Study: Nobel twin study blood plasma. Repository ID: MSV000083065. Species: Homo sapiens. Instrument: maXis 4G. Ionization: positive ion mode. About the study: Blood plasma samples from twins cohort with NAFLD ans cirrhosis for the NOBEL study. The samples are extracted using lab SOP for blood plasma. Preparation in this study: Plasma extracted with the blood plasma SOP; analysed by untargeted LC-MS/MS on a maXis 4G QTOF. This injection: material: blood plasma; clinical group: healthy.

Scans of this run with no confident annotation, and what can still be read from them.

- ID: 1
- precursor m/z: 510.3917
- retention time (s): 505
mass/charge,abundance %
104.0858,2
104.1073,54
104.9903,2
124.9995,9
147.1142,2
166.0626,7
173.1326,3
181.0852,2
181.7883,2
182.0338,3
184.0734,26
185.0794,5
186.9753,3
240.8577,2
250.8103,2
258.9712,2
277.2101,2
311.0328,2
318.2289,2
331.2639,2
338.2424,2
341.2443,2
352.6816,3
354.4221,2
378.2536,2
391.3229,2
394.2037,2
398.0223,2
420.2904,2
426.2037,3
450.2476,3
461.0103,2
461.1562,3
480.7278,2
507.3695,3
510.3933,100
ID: C26H57NO6P+; most likely C26H56NO6P as [M+H]+. No structure assigned. Likely class: Glycerophospholipids.
Annotated peaks: m/z 510.3933 C26H57NO6P+ precursor | m/z 184.0734 C5H15NO4P+ | m/z 181.0852 C10H13O3+ | m/z 173.1326 C13H17+ | m/z 166.0626 C5H13NO3P+ | m/z 124.9995 C2H6O4P+ | m/z 104.1073 C5H14NO+

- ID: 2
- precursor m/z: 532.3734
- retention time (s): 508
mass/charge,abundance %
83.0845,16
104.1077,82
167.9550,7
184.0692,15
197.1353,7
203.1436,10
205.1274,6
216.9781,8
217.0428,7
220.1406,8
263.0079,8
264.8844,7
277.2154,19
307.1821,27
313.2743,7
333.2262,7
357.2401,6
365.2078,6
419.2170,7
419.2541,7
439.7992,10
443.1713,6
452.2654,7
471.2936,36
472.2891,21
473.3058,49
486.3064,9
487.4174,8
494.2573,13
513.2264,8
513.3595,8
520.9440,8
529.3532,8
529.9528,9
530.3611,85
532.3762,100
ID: Best ion formula, uncertain: C26H56NNaO6P+.

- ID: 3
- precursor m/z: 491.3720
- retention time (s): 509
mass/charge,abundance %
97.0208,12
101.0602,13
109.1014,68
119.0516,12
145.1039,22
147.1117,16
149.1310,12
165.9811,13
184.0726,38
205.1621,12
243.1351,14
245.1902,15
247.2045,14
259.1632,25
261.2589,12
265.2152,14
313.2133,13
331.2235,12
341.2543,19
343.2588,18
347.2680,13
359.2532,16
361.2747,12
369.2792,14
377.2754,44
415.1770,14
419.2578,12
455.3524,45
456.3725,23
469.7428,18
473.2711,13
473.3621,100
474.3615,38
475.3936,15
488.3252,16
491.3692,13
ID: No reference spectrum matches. No formula scored well. Mass differences fit H2O to 473.3621, 2 H2O to 455.3524. Low-mass fragments fit 109.1014 C8H13+, 101.0602 C5H9O2+.

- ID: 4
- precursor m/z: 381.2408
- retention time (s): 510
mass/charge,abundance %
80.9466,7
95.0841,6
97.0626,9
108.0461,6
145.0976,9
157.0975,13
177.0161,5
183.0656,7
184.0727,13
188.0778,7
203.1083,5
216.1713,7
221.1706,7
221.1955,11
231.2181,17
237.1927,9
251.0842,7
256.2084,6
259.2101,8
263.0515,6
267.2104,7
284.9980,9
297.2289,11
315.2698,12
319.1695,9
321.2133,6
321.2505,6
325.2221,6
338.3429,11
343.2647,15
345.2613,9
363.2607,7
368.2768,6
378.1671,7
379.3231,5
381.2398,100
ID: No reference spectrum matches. No formula scored well. Low-mass fragments fit 157.0975 C7H13N2O2+, 145.0976 C6H13N2O2+.

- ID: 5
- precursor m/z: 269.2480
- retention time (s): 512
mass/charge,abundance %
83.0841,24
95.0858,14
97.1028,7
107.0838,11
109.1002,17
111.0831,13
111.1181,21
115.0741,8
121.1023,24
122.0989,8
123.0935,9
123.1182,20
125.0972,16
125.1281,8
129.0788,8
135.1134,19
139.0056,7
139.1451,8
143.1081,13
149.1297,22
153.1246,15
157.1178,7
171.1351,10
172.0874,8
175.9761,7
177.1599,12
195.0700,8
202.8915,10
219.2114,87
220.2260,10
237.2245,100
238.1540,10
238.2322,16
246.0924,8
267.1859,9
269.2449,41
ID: Ion formula C17H33O2+; adduct and structure open. A better scan would help confirm this.

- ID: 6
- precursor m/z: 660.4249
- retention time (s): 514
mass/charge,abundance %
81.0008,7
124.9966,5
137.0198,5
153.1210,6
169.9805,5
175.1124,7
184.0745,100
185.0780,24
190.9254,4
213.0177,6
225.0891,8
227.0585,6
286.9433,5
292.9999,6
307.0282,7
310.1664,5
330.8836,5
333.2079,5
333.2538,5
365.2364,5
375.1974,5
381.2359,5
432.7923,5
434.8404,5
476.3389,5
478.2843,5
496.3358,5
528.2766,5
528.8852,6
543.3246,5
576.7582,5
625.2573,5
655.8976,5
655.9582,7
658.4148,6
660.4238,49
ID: Best ion formula, uncertain: C34H63NO9P+. Likely class: Glycerophospholipids.
Annotated peaks: m/z 660.4238 C34H63NO9P+ precursor | m/z 543.3246 C32H48O5P+ (C2H15NO4 lost) | m/z 476.3389 C28H46NO5+ (C6H17O4P lost) | m/z 333.2079 C20H29O4+ | m/z 310.1664 C16H24NO5+ | m/z 225.0891 C8H18O5P+ | m/z 184.0745 C5H15NO4P+ | m/z 175.1124 C12H15O+

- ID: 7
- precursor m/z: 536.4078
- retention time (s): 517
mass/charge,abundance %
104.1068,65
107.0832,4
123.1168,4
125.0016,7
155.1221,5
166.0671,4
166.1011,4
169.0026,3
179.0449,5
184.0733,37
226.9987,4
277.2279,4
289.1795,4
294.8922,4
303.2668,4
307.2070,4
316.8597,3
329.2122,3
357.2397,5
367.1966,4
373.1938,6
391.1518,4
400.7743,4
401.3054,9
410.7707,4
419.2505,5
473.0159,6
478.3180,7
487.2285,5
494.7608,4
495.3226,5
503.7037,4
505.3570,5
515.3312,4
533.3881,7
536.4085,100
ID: C28H59NO6P+; most likely C28H58NO6P as [M+H]+. No structure assigned. Likely class: Glycerophospholipids.
Annotated peaks: m/z 536.4085 C28H59NO6P+ precursor | m/z 357.2397 C16H38O6P+ (C12H21N lost) | m/z 289.1795 C18H25O3+ | m/z 184.0733 C5H15NO4P+ | m/z 123.1168 C9H15+ | m/z 104.1068 C5H14NO+

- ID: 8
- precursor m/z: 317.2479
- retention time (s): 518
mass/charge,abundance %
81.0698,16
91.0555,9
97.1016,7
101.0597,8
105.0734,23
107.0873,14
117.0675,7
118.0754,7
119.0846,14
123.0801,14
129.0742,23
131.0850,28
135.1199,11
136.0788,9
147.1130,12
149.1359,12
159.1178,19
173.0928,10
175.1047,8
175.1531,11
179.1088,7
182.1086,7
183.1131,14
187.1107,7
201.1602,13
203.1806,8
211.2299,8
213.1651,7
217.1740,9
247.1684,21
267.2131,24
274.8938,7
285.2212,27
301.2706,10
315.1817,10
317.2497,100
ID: Ion formula C21H33O2+; adduct and structure open.

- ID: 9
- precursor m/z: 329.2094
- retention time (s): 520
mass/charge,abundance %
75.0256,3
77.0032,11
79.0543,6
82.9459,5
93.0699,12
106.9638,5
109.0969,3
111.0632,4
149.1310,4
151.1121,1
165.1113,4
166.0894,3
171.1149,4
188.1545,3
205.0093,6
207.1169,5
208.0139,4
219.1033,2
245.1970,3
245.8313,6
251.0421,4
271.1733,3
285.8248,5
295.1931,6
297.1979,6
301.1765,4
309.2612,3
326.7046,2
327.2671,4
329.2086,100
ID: Tentatively Oxandrolone, CC12COC(=O)CC1CCC1C2CCC2(C)C1CCC2(C)O (C19H30O3, [M+Na]+).

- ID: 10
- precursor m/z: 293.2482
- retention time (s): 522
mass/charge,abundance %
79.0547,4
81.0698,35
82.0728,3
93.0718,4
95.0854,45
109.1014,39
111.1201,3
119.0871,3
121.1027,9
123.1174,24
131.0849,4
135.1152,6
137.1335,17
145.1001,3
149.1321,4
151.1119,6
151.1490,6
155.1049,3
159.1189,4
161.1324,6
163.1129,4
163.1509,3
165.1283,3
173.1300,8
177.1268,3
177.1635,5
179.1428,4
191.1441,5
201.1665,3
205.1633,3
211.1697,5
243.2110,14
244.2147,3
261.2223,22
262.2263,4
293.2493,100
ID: A weak lead: FA 18:3 methyl ester, C19H32O2, [M+H]+.
Annotated peaks: m/z 293.2493 C19H33O2+ precursor | m/z 261.2223 C18H29O+ (CH4O lost) | m/z 243.2110 C18H27+ (CH6O2 lost) | m/z 211.1697 C13H23O2+ (C6H10 lost) | m/z 191.1441 C13H19O+ (C6H14O lost) | m/z 179.1428 C12H19O+ (C7H14O lost) | m/z 177.1635 C13H21+ (C6H12O2 lost) | m/z 177.1268 C12H17O+ (C7H16O lost) | m/z 165.1283 C11H17O+ (C8H16O lost) | m/z 163.1129 C11H15O+ (C8H18O lost) | m/z 161.1324 C12H17+ (C7H16O2 lost) | m/z 151.1490 C11H19+ (C8H14O2 lost) | m/z 151.1119 C10H15O+ (C9H18O lost) | m/z 149.1321 C11H17+ (C8H16O2 lost) | m/z 137.1335 C10H17+ (C9H16O2 lost) | m/z 131.0849 C10H11+ (C9H22O2 lost) | m/z 123.1174 C9H15+ (C10H18O2 lost) | m/z 109.1014 C8H13+ (C11H20O2 lost) | m/z 95.0854 C7H11+ (C12H22O2 lost) | m/z 81.0698 C6H9+ | m/z 79.0547 C6H7+

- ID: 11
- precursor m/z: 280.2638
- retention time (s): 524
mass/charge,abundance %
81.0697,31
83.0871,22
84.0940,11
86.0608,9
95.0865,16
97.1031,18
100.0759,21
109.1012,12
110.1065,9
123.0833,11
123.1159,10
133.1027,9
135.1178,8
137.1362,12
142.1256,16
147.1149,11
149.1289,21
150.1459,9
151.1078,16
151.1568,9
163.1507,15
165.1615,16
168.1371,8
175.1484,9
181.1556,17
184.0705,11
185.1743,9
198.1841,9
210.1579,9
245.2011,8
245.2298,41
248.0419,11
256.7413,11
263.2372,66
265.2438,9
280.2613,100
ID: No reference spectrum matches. No formula scored well. Mass differences fit NH3 to 263.2372. Low-mass fragments fit 135.1178 C10H15+, 109.1012 C8H13+, 100.0759 C5H10NO+, 95.0865 C7H11+, 86.0608 C4H8NO+, 81.0697 C6H9+.

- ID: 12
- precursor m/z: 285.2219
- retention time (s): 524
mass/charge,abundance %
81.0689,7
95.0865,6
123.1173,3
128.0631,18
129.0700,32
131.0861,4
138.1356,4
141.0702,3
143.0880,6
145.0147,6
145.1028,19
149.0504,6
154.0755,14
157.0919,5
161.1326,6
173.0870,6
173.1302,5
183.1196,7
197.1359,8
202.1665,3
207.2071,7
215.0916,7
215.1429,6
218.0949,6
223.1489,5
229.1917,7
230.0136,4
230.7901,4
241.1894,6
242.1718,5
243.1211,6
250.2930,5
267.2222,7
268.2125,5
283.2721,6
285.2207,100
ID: Best ion formula, uncertain: C20H29O+.

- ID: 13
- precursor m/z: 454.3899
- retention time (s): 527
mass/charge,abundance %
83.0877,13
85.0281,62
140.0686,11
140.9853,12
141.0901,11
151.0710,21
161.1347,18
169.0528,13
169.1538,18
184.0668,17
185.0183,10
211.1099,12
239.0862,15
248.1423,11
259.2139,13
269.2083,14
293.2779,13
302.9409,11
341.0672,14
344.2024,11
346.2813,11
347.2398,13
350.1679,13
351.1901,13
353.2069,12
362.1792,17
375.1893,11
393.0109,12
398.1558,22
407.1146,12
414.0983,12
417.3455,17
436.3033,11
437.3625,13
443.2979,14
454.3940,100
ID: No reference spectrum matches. No formula scored well. Mass differences fit NH3 to 437.3625. Low-mass fragments fit 85.0281 C4H5O2+.

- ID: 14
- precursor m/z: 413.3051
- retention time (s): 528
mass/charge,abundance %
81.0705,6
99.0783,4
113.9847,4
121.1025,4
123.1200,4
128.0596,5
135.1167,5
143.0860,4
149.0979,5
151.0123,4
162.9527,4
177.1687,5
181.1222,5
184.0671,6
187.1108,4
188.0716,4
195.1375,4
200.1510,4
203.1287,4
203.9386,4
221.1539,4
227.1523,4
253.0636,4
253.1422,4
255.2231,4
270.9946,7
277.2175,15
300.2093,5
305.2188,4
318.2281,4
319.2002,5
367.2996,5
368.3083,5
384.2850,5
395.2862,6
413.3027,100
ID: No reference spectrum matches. No formula scored well. Mass differences fit CH2O2 to 367.2996. Low-mass fragments fit 143.0860 C11H11+, 135.1167 C10H15+, 81.0705 C6H9+.

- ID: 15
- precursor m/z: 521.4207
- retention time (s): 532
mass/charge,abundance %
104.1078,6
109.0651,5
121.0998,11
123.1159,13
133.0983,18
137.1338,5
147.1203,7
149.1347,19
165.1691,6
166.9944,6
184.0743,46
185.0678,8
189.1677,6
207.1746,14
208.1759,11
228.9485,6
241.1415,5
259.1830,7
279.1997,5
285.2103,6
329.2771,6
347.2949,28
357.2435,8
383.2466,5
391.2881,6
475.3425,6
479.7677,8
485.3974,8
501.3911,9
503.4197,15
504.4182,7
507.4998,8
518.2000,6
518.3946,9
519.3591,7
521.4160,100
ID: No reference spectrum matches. No formula scored well. Low-mass fragments fit 109.0651 C7H9O+, 104.1078 C5H14NO+.

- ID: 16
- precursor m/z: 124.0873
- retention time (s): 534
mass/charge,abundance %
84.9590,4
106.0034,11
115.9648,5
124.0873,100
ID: Ion formula C6H10N3+; adduct and structure open. A better scan would help confirm this.
